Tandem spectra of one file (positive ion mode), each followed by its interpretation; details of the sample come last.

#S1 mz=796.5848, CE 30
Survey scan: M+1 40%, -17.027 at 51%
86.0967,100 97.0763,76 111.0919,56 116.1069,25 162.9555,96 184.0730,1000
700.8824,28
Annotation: Ion formula probably C45H83NO8P+. Class: Glycerophospholipids. tR 11.7 min.
Assigned peaks: m/z 86.0967 C5H12N+ | m/z 184.0730 C5H15NO4P+

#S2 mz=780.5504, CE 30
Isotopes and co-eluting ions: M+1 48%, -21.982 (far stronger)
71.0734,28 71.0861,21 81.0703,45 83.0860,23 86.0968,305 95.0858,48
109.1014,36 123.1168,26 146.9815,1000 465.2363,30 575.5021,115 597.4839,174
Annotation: Ion C42H80NNaO8P+, likely [M+Na]+ of C42H80NO8P; structure open. Class: Glycerophospholipids. tR 11.6 min.
Assigned peaks: m/z 81.0703 C6H9+ | m/z 86.0968 C5H12N+ | m/z 95.0858 C7H11+ | m/z 146.9815 C2H5NaO4P+ | m/z 575.5021 C35H68NaO4+

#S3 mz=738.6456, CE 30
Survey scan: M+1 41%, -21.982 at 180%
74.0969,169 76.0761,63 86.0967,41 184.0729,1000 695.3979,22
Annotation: By mass alone: 76.0761 C3H10NO+, 74.0969 C4H12N+. tR 11.6 min.

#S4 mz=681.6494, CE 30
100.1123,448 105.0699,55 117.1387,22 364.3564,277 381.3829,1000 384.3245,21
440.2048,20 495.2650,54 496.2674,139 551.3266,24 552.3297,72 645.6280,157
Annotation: The ion is C42H85N2O4+. The spectrum may be mixed. tR 11.6 min.

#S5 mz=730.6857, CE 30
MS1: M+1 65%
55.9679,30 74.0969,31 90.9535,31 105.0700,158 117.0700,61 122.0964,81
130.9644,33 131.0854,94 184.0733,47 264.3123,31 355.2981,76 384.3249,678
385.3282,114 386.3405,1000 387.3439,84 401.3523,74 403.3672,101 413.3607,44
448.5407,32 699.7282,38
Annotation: By mass alone: 131.0854 C10H11+, 122.0964 C8H12N+, 117.0700 C9H9+, 105.0700 C8H9+. tR 11.6 min.

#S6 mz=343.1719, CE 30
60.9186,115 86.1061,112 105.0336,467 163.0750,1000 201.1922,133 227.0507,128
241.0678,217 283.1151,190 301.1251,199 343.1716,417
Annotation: Neutral losses: C3H6 to 301.1251. Candidate ion formulas, none certain: C21H27O2S+ 0.67; C15H28NaO7+ 0.13. If C21H27O2S+: assigned ions: 301.1251 C18H21O2S+, 283.1151 C18H19OS+, 241.0678 C15H13OS+, 163.0750 C10H11O2+, 105.0336 C7H5O+. tR 11.7 min.

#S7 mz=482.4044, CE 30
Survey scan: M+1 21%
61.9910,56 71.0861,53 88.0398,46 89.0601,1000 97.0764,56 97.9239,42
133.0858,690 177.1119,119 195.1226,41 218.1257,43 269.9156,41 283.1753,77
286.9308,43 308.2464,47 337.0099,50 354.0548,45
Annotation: Ion C25H56NO7+, likely [M+NH4]+ of C25H52O7; structure open. Class: Organooxygen compounds. tR 11.7 min.
Ranked candidates for C25H52O7 [M+NH4]+: CCCCCCCCCCCCCOCCOCCOCCOCCOCCOCCO (27%) | CCCCCCCCCCCC(C)OCCOCCOCCOCCOCCOCCO (in silico) (8%) | not listed (65%)
Assigned peaks: m/z 71.0861 C5H11+ | m/z 195.1226 C8H19O5+ | m/z 283.1753 C12H27O7+

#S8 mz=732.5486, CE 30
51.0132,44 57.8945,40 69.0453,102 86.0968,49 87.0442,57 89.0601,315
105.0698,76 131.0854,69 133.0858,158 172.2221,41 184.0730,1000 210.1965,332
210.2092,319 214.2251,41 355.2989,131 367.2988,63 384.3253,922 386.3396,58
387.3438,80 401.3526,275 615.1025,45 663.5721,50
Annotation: By mass alone: 133.0858 C6H13O3+, 131.0854 C10H11+, 105.0698 C8H9+, 89.0601 C4H9O2+, 87.0442 C4H7O2+. tR 11.7 min.

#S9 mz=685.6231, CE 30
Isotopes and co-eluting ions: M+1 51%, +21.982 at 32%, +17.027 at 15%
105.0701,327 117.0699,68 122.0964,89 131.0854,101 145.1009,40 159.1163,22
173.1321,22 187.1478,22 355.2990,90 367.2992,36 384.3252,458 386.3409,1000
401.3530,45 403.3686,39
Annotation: Ion formula probably C44H81N2O3+. tR 11.7 min.
Ranked candidates for C44H80N2O3 [M+H]+: CCCCCCCCCCCCCCCCCC(=O)NCc1cccc(CNC(=O)CCCCCCCCCCC(O)CCCCCC)c1 (15%) | CCCCCCCCCCCCCCCCCC(=O)NCc1ccc(CNC(=O)CCCCCCCCCCC(O)CCCCCC)cc1 (in silico) (4%) | not listed (81%)
Assigned peaks: m/z 105.0701 C8H9+ | m/z 117.0699 C9H9+ | m/z 122.0964 C8H12N+ | m/z 131.0854 C10H11+ | m/z 145.1009 C11H13+ | m/z 355.2990 C25H39O+ | m/z 386.3409 C26H44NO+ | m/z 401.3530 C26H45N2O+

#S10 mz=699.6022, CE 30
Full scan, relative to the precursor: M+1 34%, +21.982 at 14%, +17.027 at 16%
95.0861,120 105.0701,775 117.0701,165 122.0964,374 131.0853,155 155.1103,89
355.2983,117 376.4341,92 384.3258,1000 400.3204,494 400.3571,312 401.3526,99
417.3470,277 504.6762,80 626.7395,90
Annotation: Ion formula probably C44H79N2O4+. tR 11.6 min.
Ranked candidates for C44H78N2O4 [M+H]+: CCCCCCC(O)CC=CCCCCCCCC(=O)NCc1cccc(CNC(=O)CCCCCCCCCCC(O)CCCCCC)c1 (in silico) (15%) | not listed (85%)
Assigned peaks: m/z 95.0861 C7H11+ | m/z 105.0701 C8H9+ | m/z 117.0701 C9H9+ | m/z 122.0964 C8H12N+ | m/z 131.0853 C10H11+ | m/z 384.3258 C26H42NO+ | m/z 400.3204 C26H42NO2+ | m/z 400.3571 C27H46NO+ | m/z 401.3526 C26H45N2O+ | m/z 417.3470 C26H45N2O2+

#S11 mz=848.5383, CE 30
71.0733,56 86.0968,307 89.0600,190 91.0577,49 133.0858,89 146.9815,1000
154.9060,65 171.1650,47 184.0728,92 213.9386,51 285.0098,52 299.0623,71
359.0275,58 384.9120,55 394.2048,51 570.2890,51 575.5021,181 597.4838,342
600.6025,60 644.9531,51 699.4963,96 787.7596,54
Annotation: By mass alone: 133.0858 C6H13O3+, 89.0600 C4H9O2+, 86.0968 C5H12N+. tR 11.6 min.

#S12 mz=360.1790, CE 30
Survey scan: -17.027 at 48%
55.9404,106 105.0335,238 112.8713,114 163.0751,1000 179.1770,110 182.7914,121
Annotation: Candidate ion formulas, none certain: C20H26NO5+ 0.09. tR 11.6 min.

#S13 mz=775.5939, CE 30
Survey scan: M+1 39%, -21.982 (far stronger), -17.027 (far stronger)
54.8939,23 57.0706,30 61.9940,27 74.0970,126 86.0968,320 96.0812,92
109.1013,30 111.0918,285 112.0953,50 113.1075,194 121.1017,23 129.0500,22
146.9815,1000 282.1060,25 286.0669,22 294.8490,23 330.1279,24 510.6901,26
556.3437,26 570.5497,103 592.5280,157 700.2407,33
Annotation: The ion is C42H84N2O8P+. Another ion of the same compound would help confirm this. tR 11.7 min.

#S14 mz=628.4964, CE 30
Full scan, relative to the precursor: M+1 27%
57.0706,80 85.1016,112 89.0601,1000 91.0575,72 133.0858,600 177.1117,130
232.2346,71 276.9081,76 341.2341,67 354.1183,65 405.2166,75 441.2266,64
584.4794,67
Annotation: Tentatively CCCCCCCCCCCCCCOCCOCCOCCOCCOCCOCCOCCOCCOCCO or a related isomer (C32H66O10, [M+NH4]+). Class: Organooxygen compounds. tR 11.6 min.
Ranked candidates for C32H66O10 [M+NH4]+: CCCCCCCCCCCCCCOCCOCCOCCOCCOCCOCCOCCOCCOCCO (37%) | not listed (63%)
Assigned peaks: m/z 57.0706 C4H9+ | m/z 85.1016 C6H13+ | m/z 89.0601 C4H9O2+ | m/z 133.0858 C6H13O3+ | m/z 177.1117 C8H17O4+

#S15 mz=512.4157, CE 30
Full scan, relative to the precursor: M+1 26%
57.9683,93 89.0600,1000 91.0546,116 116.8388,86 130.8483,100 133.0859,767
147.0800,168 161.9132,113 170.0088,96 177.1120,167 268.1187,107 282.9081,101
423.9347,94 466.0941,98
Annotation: Tentatively Dodecylheptaglycol, CCCCCCCCCCCCOCCOCCOCCOCCOCCOCCOCCO or a related isomer (C26H54O8, [M+NH4]+). tR 11.7 min.
Ranked candidates for C26H54O8 [M+NH4]+: Dodecylheptaglycol, CCCCCCCCCCCCOCCOCCOCCOCCOCCOCCOCCO (32%) | not listed (68%)
Assigned peaks: m/z 89.0600 C4H9O2+ | m/z 91.0546 C7H7+ | m/z 133.0859 C6H13O3+ | m/z 147.0800 C10H11O+ | m/z 177.1120 C8H17O4+

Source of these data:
Instrument: Thermo Q Exactive HF-X Orbitrap
Run type: pooled QC
Method: reversed phase C30, polarity switching
This injection: sample source: Plasma VLDL Fraction; chromatography: Reversed phase; Thermo Accucore C30 (150 x 2.1 mm, 2.6 µm); sec fraction: QC Pool
Data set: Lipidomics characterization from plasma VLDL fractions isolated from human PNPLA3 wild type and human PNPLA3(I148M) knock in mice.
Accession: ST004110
